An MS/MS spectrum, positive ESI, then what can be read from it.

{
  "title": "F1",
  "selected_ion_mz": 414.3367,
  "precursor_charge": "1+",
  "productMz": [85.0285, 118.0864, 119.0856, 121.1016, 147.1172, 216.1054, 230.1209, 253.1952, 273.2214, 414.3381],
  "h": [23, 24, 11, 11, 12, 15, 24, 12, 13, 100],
  "assignment": ["C4H5O2+", "C5H12NO2+", "C9H11+", "C9H13+", "C11H15+", "", "", "C19H25+ (loss of C8H19NO2)", "C19H29O+ (loss of C8H15NO)", "precursor"]
}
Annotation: Tentatively Solasodine, CC1CCC2(NC1)OC1CC3C4CC=C5CC(O)CCC5(C)C4CCC3(C)C1C2C (C27H43NO2, [M+H]+). Confidence 0.62. It comes off at 4.0 min.
Possible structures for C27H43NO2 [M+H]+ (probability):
- Solasodine, CC1CCC2(NC1)OC1CC3C4CC=C5CC(O)CCC5(C)C4CCC3(C)C1C2C: 0.62
- CC1CCC2(NC1)OC1CC3C4CCC5CCC=C(O)C5(C)C4CCC3(C)C1C2C: 0.12
- CC1CCC2(NC1)OC1CC3C4CC=C5CC(O)CCC5(C)C4CCC3C1(C)C2C: 0.04
- something else: 0.22
